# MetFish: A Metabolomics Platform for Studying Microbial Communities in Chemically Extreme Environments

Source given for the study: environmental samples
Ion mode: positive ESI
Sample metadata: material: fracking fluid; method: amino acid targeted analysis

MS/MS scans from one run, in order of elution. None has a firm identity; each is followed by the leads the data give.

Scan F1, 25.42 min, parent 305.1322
83.0611:9 <C4H7N2+>; 84.0815:26 <C5H10N+>; 110.0718:78; 115.0546:12 <C9H7+ (C7H14N2O2S lost)>; 117.0575:6; 131.0496:12 <C9H7O+ (C7H14N2OS lost)>; 132.0811:18 <C9H10N+ (C7H11NO2S lost)>; 143.0734:7; 147.0445:16 <C9H7O2+ (C7H14N2S lost)>; 154.0656:6 <C11H8N+ (C5H13NO2S lost)>;
156.0811:76 <C11H10N+ (C5H11NO2S lost)>; 157.0890:36 <C11H11N+•>; 158.0603:9 <C10H8NO+ (C6H13NOS lost)>; 160.0760:43 <C10H10NO+ (C6H11NOS lost)>; 170.0967:48; 171.1046:30; 172.0760:18 <C11H10NO+ (C5H11NOS lost)>; 172.1086:5; 174.0917:28; 186.0915:24 <C12H12NO+ (C4H9NOS lost)>;
188.0710:16 <C11H10NO2+ (C5H11NS lost)>; 192.0480:10 <C10H10NOS+ (C6H11NO lost)>; 202.0862:8; 220.0427:16; 220.9904:16; 234.0585:10 <C12H12NO2S+ (C4H9N lost)>; 261.0684:7; 305.1322:100 <C16H21N2O2S+ precursor>
Identity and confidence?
C16H21N2O2S+; most likely C16H20N2O2S as [M+H]+. No structure assigned.
Ranked candidates for C16H20N2O2S [M+H]+: N,N-dimethyl-5-pyrrolidin-1-ylsulfonylnaphthalen-1-amine, CN(C)c1cccc2c(S(=O)(=O)N3CCCC3)cccc12, p=38%; not listed, p=62%

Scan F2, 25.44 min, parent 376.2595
57.0707:6 <C4H9+>; 88.0222:5; 109.0643:3; 110.0719:14 <C5H8N3+>; 132.0812:7 <C9H10N+>; 140.1437:12 <C9H18N+>; 160.0761:15 <C10H10NO+>; 169.0910:4; 170.0968:10; 171.1045:41;
172.1162:3; 174.0917:44; 174.1314:14; 175.0994:7 <C11H13NO+•>; 186.0919:5 <C12H12NO+ (C9H22N2O2 lost)>; 188.0712:4 <C11H10NO2+ (C10H24N2O lost)>; 202.0868:5 <C12H12NO2+ (C9H22N2O lost)>; 203.0945:66 <C12H13NO2+•>; 206.1035:16; 220.9901:3;
234.0587:5; 254.0636:5; 293.1860:7; 298.1494:5; 302.1869:9 <C17H24N3O2+ (C4H10O lost)>; 313.1732:5; 362.1115:13; 376.2603:100 <C21H34N3O3+ precursor>
What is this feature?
[M+H]+ of C21H33N3O3; best candidate, uncertain: CC(C)(C)C(=O)Nc1cc(NC(=O)C(C)(C)C)cc(NC(=O)C(C)(C)C)c1. A better scan would help confirm this.
Ranked candidates for C21H33N3O3 [M+H]+: CC(C)(C)C(=O)Nc1cc(NC(=O)C(C)(C)C)cc(NC(=O)C(C)(C)C)c1, p=70%; not listed, p=30%

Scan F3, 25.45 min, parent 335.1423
72.0452:3 <C3H6NO+>; 84.0815:13 <C5H10N+>; 110.0717:4; 131.0495:3 <C9H7O+>; 131.0732:2; 146.0967:4 <C10H12N+ (C7H11NO3S lost)>; 157.0890:3; 160.0760:5 <C10H10NO+ (C7H13NO2S lost)>; 161.0126:2; 170.0967:38;
171.1039:18; 172.0761:5 <C11H10NO+ (C6H13NO2S lost)>; 172.1075:3; 174.0917:39; 175.0953:7; 186.0918:8 <C12H12NO+ (C5H11NO2S lost)>; 187.0943:2; 202.0867:7 <C12H12NO2+ (C5H11NOS lost)>; 203.0944:13 <C12H13NO2+•>; 204.0976:2;
206.0649:2 <C11H12NOS+ (C6H11NO2 lost)>; 234.0588:12 <C12H12NO2S+ (C5H11NO lost)>; 235.0618:3; 252.0692:5 <C12H14NO3S+ (C5H9N lost)>; 292.1254:2; 317.1325:7 <C17H21N2O2S+ (H2O lost)>; 320.1183:3; 335.1430:100 <C17H23N2O3S+ precursor>
What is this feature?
[M+H]+ of C17H22N2O3S; a weak lead is 1-[5-(dimethylamino)naphthalen-1-yl]sulfonylpiperidin-3-ol, CN(C)c1cccc2c(S(=O)(=O)N3CCCC(O)C3)cccc12 or something close to it. Likely class: Naphthalenes.
Ranked candidates for C17H22N2O3S [M+H]+: 1-[5-(dimethylamino)naphthalen-1-yl]sulfonylpiperidin-3-ol, CN(C)c1cccc2c(S(=O)(=O)N3CCCC(O)C3)cccc12, p=41%; 1-[5-(dimethylamino)naphthalen-1-yl]sulfonylpiperidin-4-ol, CN(C)c1cccc2c(S(=O)(=O)N3CCC(O)CC3)cccc12, p=17%; CN(C)c1cccc2c(S(=O)(=O)N3CCCC3CO)cccc12, p=4%; not listed, p=38%

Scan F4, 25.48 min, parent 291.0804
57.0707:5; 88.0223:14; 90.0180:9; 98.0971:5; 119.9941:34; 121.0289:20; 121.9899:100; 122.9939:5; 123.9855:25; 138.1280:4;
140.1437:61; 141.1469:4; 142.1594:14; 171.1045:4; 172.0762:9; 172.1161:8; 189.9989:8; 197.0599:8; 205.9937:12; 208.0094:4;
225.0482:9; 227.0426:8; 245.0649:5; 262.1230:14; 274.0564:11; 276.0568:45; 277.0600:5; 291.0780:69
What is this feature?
By mass alone: 57.0707 C4H9+.

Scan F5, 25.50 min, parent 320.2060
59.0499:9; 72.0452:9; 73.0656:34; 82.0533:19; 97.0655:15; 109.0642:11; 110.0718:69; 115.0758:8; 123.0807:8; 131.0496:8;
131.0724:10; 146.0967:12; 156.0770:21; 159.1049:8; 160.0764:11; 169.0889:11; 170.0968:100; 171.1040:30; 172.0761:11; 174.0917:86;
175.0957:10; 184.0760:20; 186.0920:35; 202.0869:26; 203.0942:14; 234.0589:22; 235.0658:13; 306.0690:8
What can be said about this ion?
By mass alone: 156.0770 C6H10N3O2+, 146.0967 C10H12N+, 115.0758 C6H11O2+, 110.0718 C5H8N3+, 97.0655 C6H9O+, 73.0656 C4H9O+, 72.0452 C3H6NO+, 59.0499 C3H7O+.

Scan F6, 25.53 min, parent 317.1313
69.0708:5 <C5H9+>; 72.0452:7 <C3H6NO+>; 84.9603:9; 89.0686:8; 109.1016:6 <C8H13+>; 110.0718:11; 118.0796:83; 131.0496:10 <C9H7O+ (C8H14N2OS lost)>; 131.0733:7; 146.0968:14 <C10H12N+ (C7H9NO2S lost)>;
159.0684:7; 160.0759:7 <C10H10NO+ (C7H11NOS lost)>; 170.0968:73; 171.1026:22; 172.1120:6 <C12H14N+ (C5H7NO2S lost)>; 174.0917:100; 175.0952:18; 184.0761:23 <C12H10NO+ (C5H11NOS lost)>; 186.0919:13 <C12H12NO+ (C5H9NOS lost)>; 187.0630:5;
202.0867:25 <C12H12NO2+ (C5H9NS lost)>; 203.0906:7; 206.0634:7; 234.0588:31 <C12H12NO2S+ (C5H9N lost)>; 235.0619:7; 248.0379:18; 263.0697:7; 317.1326:16 <C17H21N2O2S+ precursor>
Which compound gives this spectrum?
C17H21N2O2S+; most likely C17H20N2O2S as [M+H]+. No structure assigned. Likely class: Naphthalenes.

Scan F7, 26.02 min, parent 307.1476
157.0889:42 <C11H11N+•>; 158.0925:3; 170.0966:6; 171.1044:15; 172.0760:43 <C11H10NO+ (C5H13NOS lost)>; 172.1081:2; 173.0794:3; 174.0916:1; 186.0916:5 <C12H12NO+ (C4H11NOS lost)>; 187.0941:1;
221.0509:4; 292.0910:1; 292.1245:28 <C15H20N2O2S+•>; 293.1272:4; 307.1479:100 <C16H23N2O2S+ precursor>
What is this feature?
C16H23N2O2S+; most likely C16H22N2O2S as [M+H]+. No structure assigned. Likely class: Naphthalenes.

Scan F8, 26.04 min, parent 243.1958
55.0551:12 <C4H7+ (C10H20O3 lost)>; 57.0708:44 <C4H9+ (C10H18O3 lost)>; 62.0609:12; 67.0550:22 <C5H7+ (C9H20O3 lost)>; 69.0707:47 <C5H9+ (C9H18O3 lost)>; 71.0863:21 <C5H11+ (C9H16O3 lost)>; 81.0706:68 <C6H9+ (C8H18O3 lost)>; 83.0862:51 <C6H11+ (C8H16O3 lost)>; 85.0655:9 <C5H9O+ (C9H18O2 lost)>; 85.1019:42 <C6H13+ (C8H14O3 lost)>;
95.0862:96 <C7H11+ (C7H16O3 lost)>; 97.1018:46 <C7H13+ (C7H14O3 lost)>; 99.0810:11 <C6H11O+ (C8H16O2 lost)>; 107.0861:10 <C8H11+ (C6H16O3 lost)>; 109.1017:100 <C8H13+ (C6H14O3 lost)>; 111.1173:18 <C8H15+ (C6H12O3 lost)>; 113.0966:44 <C7H13O+ (C7H14O2 lost)>; 119.0860:13 <C9H11+ (C5H16O3 lost)>; 121.1015:12 <C9H13+ (C5H14O3 lost)>; 123.1172:54 <C9H15+ (C5H12O3 lost)>;
133.1014:10 <C10H13+ (C4H14O3 lost)>; 135.1172:8; 137.1327:17 <C10H17+ (C4H10O3 lost)>; 151.1484:9 <C11H19+ (C3H8O3 lost)>; 179.1798:22 <C13H23+ (CH2O2 + H2O lost)>; 189.1643:23 <C14H21+ (3 H2O lost)>; 207.1748:9 <C14H23O+ (2 H2O lost)>; 226.1809:10
What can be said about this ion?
C14H27O3+; most likely C14H26O3 as [M+H]+. No structure assigned.

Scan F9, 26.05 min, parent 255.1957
57.0707:26 <C4H9+ (C11H18O3 lost)>; 69.0707:23 <C5H9+ (C10H18O3 lost)>; 71.0863:15 <C5H11+ (C10H16O3 lost)>; 81.0706:14 <C6H9+ (C9H18O3 lost)>; 83.0863:22 <C6H11+ (C9H16O3 lost)>; 85.1019:14 <C6H13+ (C9H14O3 lost)>; 88.0222:100; 93.0705:7 <C7H9+ (C8H18O3 lost)>; 95.0498:44 <C6H7O+ (C9H20O2 lost)>; 95.0862:25 <C7H11+ (C8H16O3 lost)>;
97.0654:11 <C6H9O+ (C9H18O2 lost)>; 97.1018:10 <C7H13+ (C8H14O3 lost)>; 107.0860:14 <C8H11+ (C7H16O3 lost)>; 109.1017:21 <C8H13+ (C7H14O3 lost)>; 111.0810:7 <C7H11O+ (C8H16O2 lost)>; 119.0860:8 <C9H11+ (C6H16O3 lost)>; 121.1016:16 <C9H13+ (C6H14O3 lost)>; 123.0808:10 <C8H11O+ (C7H16O2 lost)>; 123.1172:10 <C9H15+ (C6H12O3 lost)>; 135.1171:10 <C10H15+ (C5H12O3 lost)>;
173.0968:8; 179.1434:29 <C12H19O+ (C3H8O2 lost)>; 197.1537:7 <C12H21O2+ (C3H6O lost)>; 202.0323:8; 203.0403:8; 237.1851:11 <C15H25O2+ (H2O lost)>; 240.0193:7; 241.0138:21
Annotation?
C15H27O3+; most likely C15H26O3 as [M+H]+. No structure assigned.

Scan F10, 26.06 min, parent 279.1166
149.0235:2; 157.0889:35 <C11H11N+•>; 158.0923:3; 170.0966:5; 171.0140:1; 171.1045:12; 172.0760:31 <C11H10NO+ (C3H9NOS lost)>; 172.1065:2; 173.0795:2; 174.0915:2;
186.0916:3 <C12H12NO+ (C2H7NOS lost)>; 225.0978:1; 237.0463:2; 252.0691:6; 264.0930:46 <C13H16N2O2S+•>; 265.0973:5; 279.1166:100 <C14H19N2O2S+ precursor>
What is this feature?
[M+H]+ of C14H18N2O2S; a weak lead is 5-(dimethylamino)-N,N-dimethylnaphthalene-1-sulfonamide, CN(C)c1cccc2c(S(=O)(=O)N(C)C)cccc12 or something close to it. Likely class: Naphthalenes.
Ranked candidates for C14H18N2O2S [M+H]+: 5-(dimethylamino)-N,N-dimethylnaphthalene-1-sulfonamide, CN(C)c1cccc2c(S(=O)(=O)N(C)C)cccc12, p=18%; 5-(dimethylamino)-N-ethylnaphthalene-1-sulfonamide, CCNS(=O)(=O)c1cccc2c(N(C)C)cccc12, p=18%; not listed, p=64%

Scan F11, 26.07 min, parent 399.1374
57.0708:11 <C4H9+>; 97.0655:7 <C6H9O+>; 109.1019:8 <C8H13+>; 120.0811:26 <C8H10N+>; 131.0495:8 <C9H7O+>; 146.0965:13 <C10H12N+>; 157.0887:17 <C11H11N+•>; 160.0760:11 <C10H10NO+>; 170.0968:59; 171.1045:36;
172.0761:63 <C11H10NO+>; 172.1077:6; 174.0917:100; 175.0961:11; 186.0918:21 <C12H12NO+>; 202.0866:23 <C12H12NO2+ (C9H11NO2S lost)>; 203.0943:26 <C12H13NO2+•>; 204.0977:7; 234.0588:25 <C12H12NO2S+ (C9H11NO2 lost)>; 236.0575:8;
247.0538:7 <C12H11N2O2S+ (C9H12O2 lost)>; 252.0694:31; 296.2951:21; 311.2949:77; 353.1317:7; 380.1362:12; 384.1152:8; 399.1384:40 <C21H23N2O4S+ precursor>
Which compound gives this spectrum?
[M+H]+ of C21H22N2O4S; a weak lead is CN(C)c1cccc2c(S(=O)(=O)NC(Cc3ccccc3)C(=O)O)cccc12 or something close to it.
Ranked candidates for C21H22N2O4S [M+H]+: CN(C)c1cccc2c(S(=O)(=O)NC(Cc3ccccc3)C(=O)O)cccc12, p=26%; not listed, p=74%

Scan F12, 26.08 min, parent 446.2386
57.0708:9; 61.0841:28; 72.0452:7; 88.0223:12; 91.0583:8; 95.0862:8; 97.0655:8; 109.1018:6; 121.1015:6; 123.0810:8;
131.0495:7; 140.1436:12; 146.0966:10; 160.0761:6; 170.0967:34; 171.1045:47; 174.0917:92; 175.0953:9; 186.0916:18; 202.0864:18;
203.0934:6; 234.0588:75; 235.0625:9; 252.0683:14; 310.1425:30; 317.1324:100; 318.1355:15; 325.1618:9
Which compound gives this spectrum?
By mass alone: 146.0966 C10H12N+, 140.1436 C9H18N+, 123.0810 C8H11O+, 121.1015 C9H13+, 109.1018 C8H13+, 97.0655 C6H9O+, 95.0862 C7H11+, 72.0452 C3H6NO+, 57.0708 C4H9+.

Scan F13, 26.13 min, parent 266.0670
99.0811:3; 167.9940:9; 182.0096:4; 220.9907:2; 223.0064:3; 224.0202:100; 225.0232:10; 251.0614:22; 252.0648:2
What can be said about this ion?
Ranked ion formulas (unconfirmed): C12H12NO6+, score 0.66; C13H16NOS2+, score 0.23. If right, neutral C12H11NO6, [M+H]+. Mass differences fit C3H6 to 224.0202.

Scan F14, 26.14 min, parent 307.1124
157.0890:95 <C11H11N+•>; 158.0924:7; 170.0967:16; 171.1045:32; 172.0760:92 <C11H10NO+ (C4H9NO2S lost)>; 172.1078:5; 173.0790:8; 174.0919:5; 186.0916:13 <C12H12NO+ (C3H7NO2S lost)>; 221.0510:8;
234.0573:3; 292.1245:100; 293.1274:12
Which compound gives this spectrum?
Tentative composition C15H19N2O3S+.

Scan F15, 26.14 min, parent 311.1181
83.0611:6 <C4H7N2+>; 90.0953:11; 103.0583:5 <C5H11S+>; 110.0718:60 <C5H8N3+>; 131.0496:5 <C9H7O+ (C4H12N4O2S lost)>; 131.0739:5; 146.0967:11 <C10H12N+ (C3H7N3O3S lost)>; 157.0889:42 <C11H11N+•>; 158.0923:8; 170.0967:100;
171.1033:23; 172.0760:67 <C11H10NO+ (C2H9N3O2S lost)>; 172.1094:6; 173.0795:11; 174.0918:64; 175.0945:6; 186.0915:16 <C12H12NO+ (CH7N3O2S lost)>; 202.0862:14 <C10H10N4O+•>; 206.0635:7; 210.0881:13 <C9H12N3O3+ (C4H7NS lost)>;
221.1177:5; 234.0587:28 <C12H12NO2S+ (CH7N3O lost)>; 235.0635:5; 239.1283:5; 261.0693:6; 296.0211:6; 304.1089:9; 311.1183:51 <C13H19N4O3S+ precursor>
Annotation?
Tentative composition C13H19N4O3S+. Another ion of the same compound would help confirm this.
